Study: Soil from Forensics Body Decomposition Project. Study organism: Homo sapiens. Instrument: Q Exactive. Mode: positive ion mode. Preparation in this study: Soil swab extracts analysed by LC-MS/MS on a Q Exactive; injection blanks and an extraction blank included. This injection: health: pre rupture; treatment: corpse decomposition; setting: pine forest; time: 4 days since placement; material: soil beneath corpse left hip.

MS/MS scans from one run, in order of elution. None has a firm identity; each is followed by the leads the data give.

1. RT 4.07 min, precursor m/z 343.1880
81.071 -- 0.091 (C6H9+); 83.086 -- 0.430 (C6H11+); 84.961 -- 0.067; 89.061 -- 0.218; 95.087 -- 0.079 (C7H11+); 98.986 -- 0.609; 101.096 -- 0.543 (C6H13O+); 105.035 -- 0.207; 107.087 -- 0.062 (C8H11+); 121.103 -- 0.102 (C9H13+); 125.001 -- 0.228; 133.103 -- 0.060 (C10H13+); 143.010 -- 0.597 (C2H8O5P+); 151.077 -- 0.060 (C9H11O2+); 163.078 -- 0.326; 199.076 -- 0.254; 232.930 -- 0.061; 243.099 -- 0.974 (C8H20O6P+); 285.080 -- 0.238; 299.167 -- 0.071; 327.163 -- 0.066; 343.187 -- 1.000 (C14H32O7P+ (precursor))
ID: Ion formula probably C14H32O7P+. This scan alone may not settle the call. Estimated probability 0.72.
Chance of each structure for C14H31O7P [M+H]+: bis(2-butoxyethyl) 2-hydroxyethyl phosphate, CCCCOCCOP(=O)(OCCO)OCCOCCCC (0.27) | none of these (0.73)

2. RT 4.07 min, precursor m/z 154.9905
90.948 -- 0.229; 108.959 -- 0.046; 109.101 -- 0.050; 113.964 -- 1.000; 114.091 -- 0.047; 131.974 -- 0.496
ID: Probably not a sample metabolite as such: iron adduct ion, FeC4H7N2O+. Estimated probability 0.92.

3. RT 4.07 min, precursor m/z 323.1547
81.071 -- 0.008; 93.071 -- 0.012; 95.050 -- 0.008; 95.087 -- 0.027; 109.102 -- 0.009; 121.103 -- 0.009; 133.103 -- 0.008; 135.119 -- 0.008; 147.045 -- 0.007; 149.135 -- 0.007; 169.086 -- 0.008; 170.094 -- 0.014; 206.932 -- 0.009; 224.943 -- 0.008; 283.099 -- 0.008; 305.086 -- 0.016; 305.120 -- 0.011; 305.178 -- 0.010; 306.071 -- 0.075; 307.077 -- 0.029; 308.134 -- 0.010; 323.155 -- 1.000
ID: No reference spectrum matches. No formula scored well. Small ions: 133.103 C10H13+, 121.103 C9H13+, 109.102 C8H13+, 95.087 C7H11+, 95.050 C6H7O+, 93.071 C7H9+, 81.071 C6H9+.

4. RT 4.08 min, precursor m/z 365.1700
81.071 -- 0.025 (C6H9+); 90.978 -- 0.022; 95.087 -- 0.029 (C7H11+); 107.087 -- 0.022 (C8H11+); 109.102 -- 0.020 (C8H13+); 119.087 -- 0.020 (C9H11+); 121.067 -- 0.071; 121.102 -- 0.023 (C9H13+); 140.070 -- 0.201; 146.982 -- 0.333 (C2H5NaO4P+); 164.994 -- 0.062; 200.240 -- 0.030; 203.047 -- 0.020; 206.932 -- 0.021; 224.942 -- 0.019; 247.070 -- 0.205 (C8H17NaO5P+); 248.077 -- 0.018; 265.081 -- 0.350 (C8H19NaO6P+); 307.157 -- 0.023; 321.149 -- 0.029; 347.191 -- 0.019; 365.170 -- 1.000 (C14H31NaO7P+ (precursor))
ID: [M+Na]+ of C14H31O7P; best candidate, uncertain: bis(2-butoxyethyl) 2-hydroxyethyl phosphate, CCCCOCCOP(=O)(OCCO)OCCOCCCC. This scan alone may not settle the call. Estimated probability 0.66.
Chance of each structure for C14H31O7P [M+Na]+: bis(2-butoxyethyl) 2-hydroxyethyl phosphate, CCCCOCCOP(=O)(OCCO)OCCOCCCC (0.66) | none of these (0.34)

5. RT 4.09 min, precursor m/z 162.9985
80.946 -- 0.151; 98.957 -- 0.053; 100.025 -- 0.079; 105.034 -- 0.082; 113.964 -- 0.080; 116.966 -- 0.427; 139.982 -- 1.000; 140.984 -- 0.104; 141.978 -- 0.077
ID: Reads as inorganic or metal-containing ion. Estimated probability 0.80.

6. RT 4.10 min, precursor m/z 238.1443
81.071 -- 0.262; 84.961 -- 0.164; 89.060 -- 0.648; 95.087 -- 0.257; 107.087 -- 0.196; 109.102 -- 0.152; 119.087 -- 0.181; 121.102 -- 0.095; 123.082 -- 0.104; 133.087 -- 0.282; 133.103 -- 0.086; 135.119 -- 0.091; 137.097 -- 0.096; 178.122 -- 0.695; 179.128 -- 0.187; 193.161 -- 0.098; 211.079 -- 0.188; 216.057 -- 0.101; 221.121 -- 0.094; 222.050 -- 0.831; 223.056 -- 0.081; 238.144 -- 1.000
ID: Ion formula probably C13H20NO3+. This spectrum alone may not be enough to confirm it.

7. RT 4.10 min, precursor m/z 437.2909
81.071 -- 0.312; 93.071 -- 0.075 (C7H9+); 95.087 -- 0.323 (C7H11+); 97.102 -- 0.088 (C7H13+); 107.087 -- 0.083 (C8H11+); 109.103 -- 0.254 (C8H13+); 119.050 -- 0.089 (C8H7O+); 121.103 -- 0.256 (C9H13+); 123.118 -- 0.098 (C9H15+); 125.097 -- 0.078 (C8H13O+); 135.119 -- 0.251; 140.069 -- 0.084; 147.044 -- 1.000 (C9H7O2+); 149.133 -- 0.077 (C11H17+); 152.058 -- 0.205; 163.150 -- 0.114; 187.151 -- 0.081; 200.241 -- 0.255; 201.091 -- 0.077 (C13H13O2+); 255.237 -- 0.282; 273.244 -- 0.101 (C16H33O3+); 437.297 -- 0.103
ID: C25H41O6+; most likely C25H40O6 as [M+H]+. No structure assigned. Estimated probability 0.78.
Chance of each structure for C25H40O6 [M+H]+: O=C(C=Cc1ccc(O)cc1)OC(CCCCCCO)CCCCCCCC(O)CO (in silico) (0.15) | none of these (0.85)

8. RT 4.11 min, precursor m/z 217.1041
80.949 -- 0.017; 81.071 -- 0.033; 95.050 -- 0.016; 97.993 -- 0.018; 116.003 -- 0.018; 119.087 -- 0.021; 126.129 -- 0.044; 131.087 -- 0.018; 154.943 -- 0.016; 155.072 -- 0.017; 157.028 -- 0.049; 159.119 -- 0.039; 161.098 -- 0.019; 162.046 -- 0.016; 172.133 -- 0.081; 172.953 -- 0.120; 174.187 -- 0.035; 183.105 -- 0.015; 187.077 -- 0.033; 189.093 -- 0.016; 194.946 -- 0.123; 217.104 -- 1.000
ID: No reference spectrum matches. No formula scored well. Small ions: 131.087 C10H11+, 119.087 C9H11+, 81.071 C6H9+.

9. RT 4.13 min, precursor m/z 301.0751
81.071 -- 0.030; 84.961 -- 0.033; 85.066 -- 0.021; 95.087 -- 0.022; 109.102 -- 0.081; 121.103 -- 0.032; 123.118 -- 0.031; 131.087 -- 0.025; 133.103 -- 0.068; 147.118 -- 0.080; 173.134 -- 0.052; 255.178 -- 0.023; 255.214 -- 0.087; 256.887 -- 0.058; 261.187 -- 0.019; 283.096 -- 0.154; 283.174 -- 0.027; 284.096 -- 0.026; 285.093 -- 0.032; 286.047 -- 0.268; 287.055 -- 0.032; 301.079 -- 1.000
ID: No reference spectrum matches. No formula scored well. Small ions: 131.087 C10H11+, 123.118 C9H15+, 121.103 C9H13+, 109.102 C8H13+, 95.087 C7H11+, 85.066 C5H9O+, 81.071 C6H9+.

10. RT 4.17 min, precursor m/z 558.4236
99.082 -- 0.050 (C6H11O+); 115.077 -- 0.141 (C6H11O2+); 117.091 -- 1.000 (C6H13O2+); 140.070 -- 0.076; 175.133 -- 0.415 (C9H19O3+); 177.056 -- 0.120; 178.058 -- 0.048; 233.178 -- 0.182 (C15H23NO+•); 447.357 -- 0.040
ID: [M+NH4]+ of C27H56O10; best candidate, uncertain: PPG (9), CC(O)COC(C)COC(C)COC(C)COC(C)COC(C)COC(C)COC(C)COC(C)CO. Likely class: Organooxygen compounds. Estimated probability 0.66.
Chance of each structure for C27H56O10 [M+NH4]+: PPG (9), CC(O)COC(C)COC(C)COC(C)COC(C)COC(C)COC(C)COC(C)COC(C)CO (0.66) | none of these (0.34)

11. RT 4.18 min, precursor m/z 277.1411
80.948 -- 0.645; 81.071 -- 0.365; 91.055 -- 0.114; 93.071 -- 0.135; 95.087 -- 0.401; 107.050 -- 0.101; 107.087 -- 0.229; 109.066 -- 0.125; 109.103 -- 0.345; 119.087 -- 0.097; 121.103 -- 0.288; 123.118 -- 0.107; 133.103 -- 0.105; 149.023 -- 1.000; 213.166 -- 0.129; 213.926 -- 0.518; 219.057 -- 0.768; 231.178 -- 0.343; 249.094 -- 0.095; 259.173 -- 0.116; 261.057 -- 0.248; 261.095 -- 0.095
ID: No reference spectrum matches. No formula scored well. Small ions: 123.118 C9H15+, 121.103 C9H13+, 119.087 C9H11+, 109.066 C7H9O+, 107.050 C7H7O+, 93.071 C7H9+, 91.055 C7H7+, 81.071 C6H9+.

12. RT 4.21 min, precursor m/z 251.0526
159.117 -- 0.052; 233.153 -- 0.060; 234.050 -- 1.000 (C10H11NaO5+•); 235.053 -- 0.223; 251.052 -- 0.419 (C10H12NaO6+ (precursor))
ID: Ion formula probably C10H12NaO6+. Estimated probability 0.75.

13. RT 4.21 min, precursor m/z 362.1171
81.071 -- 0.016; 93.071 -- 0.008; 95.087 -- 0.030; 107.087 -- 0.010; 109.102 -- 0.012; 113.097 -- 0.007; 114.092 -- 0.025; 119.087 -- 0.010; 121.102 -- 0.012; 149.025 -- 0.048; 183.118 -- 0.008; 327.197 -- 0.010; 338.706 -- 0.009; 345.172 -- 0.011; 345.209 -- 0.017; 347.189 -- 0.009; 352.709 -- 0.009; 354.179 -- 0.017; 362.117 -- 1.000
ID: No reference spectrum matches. Candidate ion formulas, none certain: C17H20N3O4S+ (65% of fragment height); C25H16NO2+ (65% of fragment height). Small ions: 121.102 C9H13+, 119.087 C9H11+, 114.092 C6H12NO+, 113.097 C7H13O+, 109.102 C8H13+, 107.087 C8H11+, 95.087 C7H11+, 93.071 C7H9+, 81.071 C6H9+.

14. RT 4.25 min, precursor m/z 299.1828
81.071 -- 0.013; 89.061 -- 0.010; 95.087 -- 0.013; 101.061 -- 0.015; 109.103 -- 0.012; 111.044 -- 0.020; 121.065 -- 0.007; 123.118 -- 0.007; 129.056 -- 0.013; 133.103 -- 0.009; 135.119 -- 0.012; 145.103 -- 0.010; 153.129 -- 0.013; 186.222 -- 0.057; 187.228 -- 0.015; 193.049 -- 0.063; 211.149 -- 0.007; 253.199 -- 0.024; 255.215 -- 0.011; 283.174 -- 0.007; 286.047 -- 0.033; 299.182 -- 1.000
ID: Ion formula probably C14H28NaO5+. This spectrum alone may not be enough to confirm it.

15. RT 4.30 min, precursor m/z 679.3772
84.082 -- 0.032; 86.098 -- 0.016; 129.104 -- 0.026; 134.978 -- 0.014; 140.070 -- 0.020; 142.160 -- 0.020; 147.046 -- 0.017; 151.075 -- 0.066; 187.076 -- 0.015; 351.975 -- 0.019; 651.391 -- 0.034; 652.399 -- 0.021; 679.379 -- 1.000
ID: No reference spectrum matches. No formula scored well. Small ions: 142.160 C9H20N+, 129.104 C6H13N2O+, 86.098 C5H12N+, 84.082 C5H10N+. Often a marker: 86.098 (leucine or isoleucine immonium), 84.082 (lysine or pipecolate immonium); isomers are possible.

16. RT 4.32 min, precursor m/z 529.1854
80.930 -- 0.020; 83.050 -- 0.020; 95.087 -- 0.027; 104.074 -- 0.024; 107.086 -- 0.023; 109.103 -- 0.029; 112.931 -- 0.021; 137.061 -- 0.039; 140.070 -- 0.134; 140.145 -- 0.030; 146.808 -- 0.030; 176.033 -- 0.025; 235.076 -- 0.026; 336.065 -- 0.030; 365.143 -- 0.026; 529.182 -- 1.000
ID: Ion formula C29H30NaO8+; adduct and structure open. Another ion of the same compound would help confirm this.

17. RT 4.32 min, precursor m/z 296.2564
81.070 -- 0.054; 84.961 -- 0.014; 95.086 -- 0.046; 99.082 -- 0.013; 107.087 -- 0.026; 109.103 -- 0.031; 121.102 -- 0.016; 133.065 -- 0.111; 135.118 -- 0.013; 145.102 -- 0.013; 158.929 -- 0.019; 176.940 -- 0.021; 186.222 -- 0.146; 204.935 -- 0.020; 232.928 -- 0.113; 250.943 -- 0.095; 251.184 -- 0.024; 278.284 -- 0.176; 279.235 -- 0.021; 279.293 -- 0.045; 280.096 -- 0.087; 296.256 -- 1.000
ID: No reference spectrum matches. No formula scored well. Small ions: 95.086 C7H11+, 81.070 C6H9+.

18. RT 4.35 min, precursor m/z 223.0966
149.023 -- 1.000 (C8H5O3+ loss of C4H10O); 150.027 -- 0.116; 155.975 -- 0.068; 159.969 -- 0.043; 177.055 -- 0.235 (C10H9O3+ loss of C2H6O); 177.956 -- 0.057; 200.975 -- 0.065
ID: [M+H]+ of C12H14O4, probably Diethyl phthalate, CCOC(=O)c1ccccc1C(=O)OCC. Likely class: Benzene and substituted derivatives. This scan alone may not settle the call. Estimated probability 0.89.
Chance of each structure for C12H14O4 [M+H]+: Diethyl phthalate, CCOC(=O)c1ccccc1C(=O)OCC (0.89) | none of these (0.11)

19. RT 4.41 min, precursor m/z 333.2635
81.070 -- 0.619 (C6H9+); 83.086 -- 0.116 (C6H11+); 85.065 -- 0.174 (C5H9O+); 85.102 -- 0.188 (C6H13+); 93.071 -- 0.209; 95.086 -- 0.556 (C7H11+); 107.086 -- 0.179 (C8H11+); 109.101 -- 0.407 (C8H13+); 113.096 -- 0.291 (C7H13O+); 121.101 -- 0.298 (C9H13+); 123.118 -- 0.229; 127.112 -- 0.250 (C8H15O+); 133.101 -- 0.219 (C10H13+); 135.117 -- 0.285 (C10H15+); 139.112 -- 0.137 (C9H15O+); 147.117 -- 0.180 (C11H15+); 149.132 -- 0.125 (C11H17+); 187.135 -- 0.179; 261.221 -- 0.173 (C18H29O+ loss of H8O4); 279.232 -- 1.000 (C18H31O2+ loss of 3 H2O); 280.235 -- 0.280; 287.200 -- 0.131
ID: C18H37O5+; most likely C18H36O5 as [M+H]+. No structure assigned. Likely class: Fatty Acyls. Estimated probability 0.99.
Chance of each structure for C18H36O5 [M+H]+: 9,11,12-trihydroxyoctadecanoic acid, CCCCCCC(O)C(O)CC(O)CCCCCCCC(=O)O (0.09) | 10,11,12-trihydroxyoctadecanoic acid, CCCCCCC(O)C(O)C(O)CCCCCCCCC(=O)O (0.06) | 9,10,12-trihydroxyoctadecanoic acid, CCCCCCC(O)CC(O)C(O)CCCCCCCC(=O)O (0.05) | none of these (0.80)

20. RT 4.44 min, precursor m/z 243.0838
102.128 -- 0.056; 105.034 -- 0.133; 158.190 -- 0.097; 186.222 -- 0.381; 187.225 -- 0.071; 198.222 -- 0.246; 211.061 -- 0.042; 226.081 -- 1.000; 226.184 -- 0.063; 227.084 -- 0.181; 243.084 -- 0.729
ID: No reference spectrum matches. No formula scored well.

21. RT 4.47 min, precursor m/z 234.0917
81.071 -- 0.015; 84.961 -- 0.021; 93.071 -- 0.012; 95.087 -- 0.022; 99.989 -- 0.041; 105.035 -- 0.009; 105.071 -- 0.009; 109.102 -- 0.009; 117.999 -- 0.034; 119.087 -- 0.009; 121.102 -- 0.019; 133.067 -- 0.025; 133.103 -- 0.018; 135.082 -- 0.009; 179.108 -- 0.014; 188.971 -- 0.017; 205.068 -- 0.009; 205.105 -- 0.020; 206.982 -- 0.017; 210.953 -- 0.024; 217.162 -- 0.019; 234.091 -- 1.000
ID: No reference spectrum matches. No formula scored well. Small ions: 121.102 C9H13+, 119.087 C9H11+, 109.102 C8H13+, 105.071 C8H9+, 95.087 C7H11+, 93.071 C7H9+, 81.071 C6H9+.

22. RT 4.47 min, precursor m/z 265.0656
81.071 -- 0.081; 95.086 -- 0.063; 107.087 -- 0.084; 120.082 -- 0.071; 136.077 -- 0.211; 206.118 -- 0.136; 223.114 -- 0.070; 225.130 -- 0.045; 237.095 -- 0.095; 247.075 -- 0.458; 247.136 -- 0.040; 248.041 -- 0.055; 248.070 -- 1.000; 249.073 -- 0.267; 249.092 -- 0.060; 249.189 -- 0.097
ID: Ion formula probably C15H14NaOS+. Another ion of the same compound would help confirm this. Some main peaks are unassigned, so the spectrum may be mixed.
